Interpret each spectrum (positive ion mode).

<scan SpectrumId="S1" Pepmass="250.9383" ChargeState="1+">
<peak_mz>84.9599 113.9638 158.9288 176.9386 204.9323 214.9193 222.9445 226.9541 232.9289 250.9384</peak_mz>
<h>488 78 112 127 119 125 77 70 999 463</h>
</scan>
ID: Reads as inorganic or metal-containing ion. Observed at 31 s.

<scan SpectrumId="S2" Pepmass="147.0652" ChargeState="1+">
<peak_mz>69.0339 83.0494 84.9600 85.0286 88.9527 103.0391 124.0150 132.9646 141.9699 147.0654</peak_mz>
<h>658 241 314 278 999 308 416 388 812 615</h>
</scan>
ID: The ion is C6H11O4+. Some main peaks are unassigned, so the spectrum may be mixed. Observed at 28 s.

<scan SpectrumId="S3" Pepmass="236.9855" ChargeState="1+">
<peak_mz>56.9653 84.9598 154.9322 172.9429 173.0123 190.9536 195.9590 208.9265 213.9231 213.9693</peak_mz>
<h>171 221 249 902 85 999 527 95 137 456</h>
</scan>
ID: Reads as inorganic or metal-containing ion. Observed at 28 s.

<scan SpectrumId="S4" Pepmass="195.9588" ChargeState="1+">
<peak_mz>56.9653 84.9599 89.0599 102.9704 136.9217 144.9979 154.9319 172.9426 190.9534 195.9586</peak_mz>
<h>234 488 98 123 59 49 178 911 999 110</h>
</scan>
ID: Reads as inorganic or metal-containing ion. Observed at 22 s.

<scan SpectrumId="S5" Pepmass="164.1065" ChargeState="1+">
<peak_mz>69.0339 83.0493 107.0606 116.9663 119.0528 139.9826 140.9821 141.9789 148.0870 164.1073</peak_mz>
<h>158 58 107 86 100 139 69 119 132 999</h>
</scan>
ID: Ion formula probably C10H14NO+. Observed at 32 s.

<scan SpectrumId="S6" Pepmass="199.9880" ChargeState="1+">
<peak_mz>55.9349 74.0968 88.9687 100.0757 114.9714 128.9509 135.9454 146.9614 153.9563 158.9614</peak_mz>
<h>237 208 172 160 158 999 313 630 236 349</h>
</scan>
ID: Reads as inorganic or metal-containing ion. Observed at 31 s.

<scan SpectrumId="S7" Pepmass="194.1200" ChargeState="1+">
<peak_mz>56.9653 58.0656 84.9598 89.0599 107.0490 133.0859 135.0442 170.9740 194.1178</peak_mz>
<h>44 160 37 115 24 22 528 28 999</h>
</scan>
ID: Likely formula C11H15NO2 ([M+H]+, ion C11H16NO2+). Observed at 26 s.
Annotated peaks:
- 58.0656 C3H8N+
- 107.0490 C7H7O+
- 135.0442 C8H7O2+
- 194.1178 precursor
Structure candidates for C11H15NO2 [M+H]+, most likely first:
- Butyl 4-aminobenzoate, CCCCOC(=O)c1ccc(N)cc1, p=0.20
- pentyl pyridine-4-carboxylate, CCCCCOC(=O)c1ccncc1, p=0.04
- none of these, p=0.76

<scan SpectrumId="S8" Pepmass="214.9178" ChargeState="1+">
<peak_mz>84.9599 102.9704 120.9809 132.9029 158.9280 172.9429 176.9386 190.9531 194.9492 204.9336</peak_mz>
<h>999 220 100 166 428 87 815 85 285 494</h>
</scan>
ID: Reads as inorganic or metal-containing ion. Observed at 25 s.

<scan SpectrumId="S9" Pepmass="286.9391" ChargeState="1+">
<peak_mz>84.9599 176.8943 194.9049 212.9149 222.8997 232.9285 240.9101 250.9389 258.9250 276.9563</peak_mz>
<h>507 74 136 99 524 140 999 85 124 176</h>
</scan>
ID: Reads as inorganic or metal-containing ion. Observed at 23 s.

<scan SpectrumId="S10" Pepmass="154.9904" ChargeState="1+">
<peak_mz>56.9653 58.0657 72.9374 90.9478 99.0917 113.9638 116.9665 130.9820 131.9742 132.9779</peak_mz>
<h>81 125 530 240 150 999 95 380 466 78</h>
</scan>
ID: Reads as inorganic or metal-containing ion. Observed at 30 s.

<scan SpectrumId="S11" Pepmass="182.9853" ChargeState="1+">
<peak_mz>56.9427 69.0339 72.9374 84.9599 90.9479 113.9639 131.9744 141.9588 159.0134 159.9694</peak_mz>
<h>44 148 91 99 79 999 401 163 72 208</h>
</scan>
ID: Reads as inorganic or metal-containing ion. Observed at 26 s.

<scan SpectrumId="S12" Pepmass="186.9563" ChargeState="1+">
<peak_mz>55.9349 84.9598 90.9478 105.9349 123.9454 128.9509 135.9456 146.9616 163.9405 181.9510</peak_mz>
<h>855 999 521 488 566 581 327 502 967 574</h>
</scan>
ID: Reads as inorganic or metal-containing ion. Observed at 30 s.

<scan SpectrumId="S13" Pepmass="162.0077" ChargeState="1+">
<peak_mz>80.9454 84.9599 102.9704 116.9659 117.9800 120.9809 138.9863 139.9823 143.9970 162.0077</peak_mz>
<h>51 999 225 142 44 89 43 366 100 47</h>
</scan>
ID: Reads as inorganic or metal-containing ion. Observed at 31 s.

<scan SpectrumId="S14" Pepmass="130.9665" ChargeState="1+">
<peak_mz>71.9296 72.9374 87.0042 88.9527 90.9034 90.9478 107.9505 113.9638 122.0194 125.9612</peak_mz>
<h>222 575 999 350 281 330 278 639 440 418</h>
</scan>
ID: Reads as iron adduct ion (FeC2H5NO2+). Observed at 30 s.

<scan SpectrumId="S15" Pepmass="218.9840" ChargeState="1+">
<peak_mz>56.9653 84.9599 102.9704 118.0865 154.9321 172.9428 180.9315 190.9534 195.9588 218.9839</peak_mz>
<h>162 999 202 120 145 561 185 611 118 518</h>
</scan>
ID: Reads as inorganic or metal-containing ion. Observed at 21 s.

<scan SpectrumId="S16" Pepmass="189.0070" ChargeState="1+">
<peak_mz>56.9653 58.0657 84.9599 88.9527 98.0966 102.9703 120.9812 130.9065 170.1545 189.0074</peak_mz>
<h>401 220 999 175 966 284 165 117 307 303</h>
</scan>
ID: Reads as calcium adduct ion (CaC5H9O5+). A better scan would help confirm this. Observed at 25 s.

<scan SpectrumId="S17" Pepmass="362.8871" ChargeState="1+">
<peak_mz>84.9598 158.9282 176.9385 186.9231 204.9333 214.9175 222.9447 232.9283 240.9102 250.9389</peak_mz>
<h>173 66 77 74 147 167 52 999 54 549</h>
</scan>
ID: Reads as inorganic or metal-containing ion. Observed at 22 s.

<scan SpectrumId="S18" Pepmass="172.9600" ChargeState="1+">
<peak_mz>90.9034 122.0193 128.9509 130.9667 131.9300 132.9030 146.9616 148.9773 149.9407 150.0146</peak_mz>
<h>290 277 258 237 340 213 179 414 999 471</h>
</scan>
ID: Reads as inorganic or metal-containing ion. Observed at 32 s.

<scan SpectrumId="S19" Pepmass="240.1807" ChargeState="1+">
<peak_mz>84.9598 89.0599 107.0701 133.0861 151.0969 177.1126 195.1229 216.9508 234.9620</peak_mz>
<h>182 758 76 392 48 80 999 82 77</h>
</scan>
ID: Likely 3,6,9,12-Tetraoxatetradecan-1-ol, CCOCCOCCOCCOCCO (C10H22O5, [M+NH4]+). Likely class: Organooxygen compounds. Observed at 29 s.
Annotated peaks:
- 89.0599 C4H9O2+
- 107.0701 C4H11O3+ (piece *OCCOCCO)
- 151.0969 C6H15O4+ (piece *OCCOCCOCCO)
- 177.1126 C8H17O4+
- 195.1229 C8H19O5+
Structure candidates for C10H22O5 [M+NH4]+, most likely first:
- 3,6,9,12-Tetraoxatetradecan-1-ol, CCOCCOCCOCCOCCO, p=0.72
- none of these, p=0.28

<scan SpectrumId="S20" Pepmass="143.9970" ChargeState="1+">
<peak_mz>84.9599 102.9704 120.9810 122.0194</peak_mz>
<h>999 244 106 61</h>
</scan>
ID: Reads as inorganic or metal-containing ion. Observed at 29 s.

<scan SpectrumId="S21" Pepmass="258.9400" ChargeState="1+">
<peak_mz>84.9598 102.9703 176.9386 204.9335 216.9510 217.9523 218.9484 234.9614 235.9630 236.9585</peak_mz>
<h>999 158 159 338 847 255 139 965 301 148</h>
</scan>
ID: Reads as inorganic or metal-containing ion. Observed at 21 s.

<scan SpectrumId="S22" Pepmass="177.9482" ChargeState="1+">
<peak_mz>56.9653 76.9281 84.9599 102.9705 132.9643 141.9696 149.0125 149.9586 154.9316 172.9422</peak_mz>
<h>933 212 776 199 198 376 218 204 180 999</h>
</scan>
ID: Reads as inorganic or metal-containing ion. A better scan would help confirm this. Observed at 23 s.

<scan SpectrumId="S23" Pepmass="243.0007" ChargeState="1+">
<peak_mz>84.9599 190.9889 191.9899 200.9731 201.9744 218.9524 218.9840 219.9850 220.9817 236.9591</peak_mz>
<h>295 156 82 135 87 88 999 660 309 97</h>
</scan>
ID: Reads as inorganic or metal-containing ion. Observed at 20 s.

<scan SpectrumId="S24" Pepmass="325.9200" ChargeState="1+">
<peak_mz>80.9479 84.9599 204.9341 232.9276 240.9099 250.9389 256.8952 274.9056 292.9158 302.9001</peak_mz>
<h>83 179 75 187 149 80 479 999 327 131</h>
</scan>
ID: Reads as inorganic or metal-containing ion. Observed at 23 s.

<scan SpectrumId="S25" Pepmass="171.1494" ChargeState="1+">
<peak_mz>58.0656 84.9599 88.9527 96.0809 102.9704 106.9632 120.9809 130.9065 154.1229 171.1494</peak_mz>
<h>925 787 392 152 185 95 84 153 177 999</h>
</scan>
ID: Likely formula C9H18N2O ([M+H]+, ion C9H19N2O+). Observed at 22 s.

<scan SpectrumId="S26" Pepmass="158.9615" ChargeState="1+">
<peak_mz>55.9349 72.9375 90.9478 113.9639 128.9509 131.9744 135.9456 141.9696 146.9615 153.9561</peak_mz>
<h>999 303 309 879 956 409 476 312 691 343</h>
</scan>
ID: Reads as inorganic or metal-containing ion. Observed at 28 s.

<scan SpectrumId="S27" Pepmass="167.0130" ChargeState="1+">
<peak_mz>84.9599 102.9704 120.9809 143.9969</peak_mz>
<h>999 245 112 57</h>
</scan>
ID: Reads as inorganic or metal-containing ion. Observed at 29 s.

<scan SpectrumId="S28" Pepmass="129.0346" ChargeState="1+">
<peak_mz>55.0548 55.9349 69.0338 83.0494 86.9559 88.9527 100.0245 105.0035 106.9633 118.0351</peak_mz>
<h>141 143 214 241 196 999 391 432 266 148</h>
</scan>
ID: The ion is C4H10NaOS+. This ion alone may not settle the call. Some main peaks are unassigned, so the spectrum may be mixed. Observed at 30 s.

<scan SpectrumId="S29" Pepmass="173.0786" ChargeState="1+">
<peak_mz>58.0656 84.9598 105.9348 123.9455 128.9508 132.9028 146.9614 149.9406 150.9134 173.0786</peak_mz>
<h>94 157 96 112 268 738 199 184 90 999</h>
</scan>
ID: Reads as inorganic or metal-containing ion. Observed at 22 s.

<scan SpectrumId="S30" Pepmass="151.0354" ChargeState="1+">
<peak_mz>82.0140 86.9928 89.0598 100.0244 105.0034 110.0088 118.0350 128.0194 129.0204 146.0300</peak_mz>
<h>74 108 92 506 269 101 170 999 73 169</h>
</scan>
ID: Reads as magnesium adduct ion (MgC5H7N2O2+). Observed at 24 s.

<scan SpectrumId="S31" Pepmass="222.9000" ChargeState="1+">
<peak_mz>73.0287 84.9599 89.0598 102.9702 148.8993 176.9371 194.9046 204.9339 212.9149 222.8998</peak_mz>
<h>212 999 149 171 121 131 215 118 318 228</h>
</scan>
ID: Reads as inorganic or metal-containing ion. Observed at 25 s.

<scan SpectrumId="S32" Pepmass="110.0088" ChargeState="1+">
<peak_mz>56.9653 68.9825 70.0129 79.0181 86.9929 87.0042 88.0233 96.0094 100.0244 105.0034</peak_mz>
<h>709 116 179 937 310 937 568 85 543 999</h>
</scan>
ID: Reads as magnesium adduct ion (MgC3H4NO2+). Observed at 24 s.

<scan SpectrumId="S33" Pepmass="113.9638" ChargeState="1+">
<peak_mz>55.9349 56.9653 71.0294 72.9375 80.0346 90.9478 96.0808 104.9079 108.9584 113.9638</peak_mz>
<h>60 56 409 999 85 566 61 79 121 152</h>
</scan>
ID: Reads as iron adduct ion (FeC2H4NO+). Observed at 31 s.

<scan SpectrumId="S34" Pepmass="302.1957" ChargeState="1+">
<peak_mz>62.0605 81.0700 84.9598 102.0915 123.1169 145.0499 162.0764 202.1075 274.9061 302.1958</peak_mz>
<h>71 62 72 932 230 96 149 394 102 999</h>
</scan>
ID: [M+H]+ of C15H27NO5; a weak lead is CC1(C)CC(OC(=O)CCC(=O)O)CC(C)(C)N1CCO or something close to it. Observed at 27 s.
Annotated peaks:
- 62.0605 C2H8NO+
- 81.0700 C6H9+
- 102.0915 C5H12NO+
- 123.1169 C9H15+
- 145.0499 C6H9O4+
- 162.0764 C6H12NO4+
- 202.1075 C9H16NO4+
- 302.1958 precursor
Structure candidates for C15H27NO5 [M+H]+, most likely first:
- CC1(C)CC(O)CC(C)(C)N1CCOC(=O)CCC(=O)O, p=0.30
- CC1(C)CC(OC(=O)CCC(=O)O)CC(C)(C)N1CCO, p=0.30
- none of these, p=0.40

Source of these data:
Source given for the study: environmental samples
Acquired on: Q Exactive
Preparation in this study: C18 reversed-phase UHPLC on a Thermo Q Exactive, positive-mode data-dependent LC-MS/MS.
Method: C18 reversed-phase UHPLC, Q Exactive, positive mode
Project: EMP 500 Metabolomics
Keywords: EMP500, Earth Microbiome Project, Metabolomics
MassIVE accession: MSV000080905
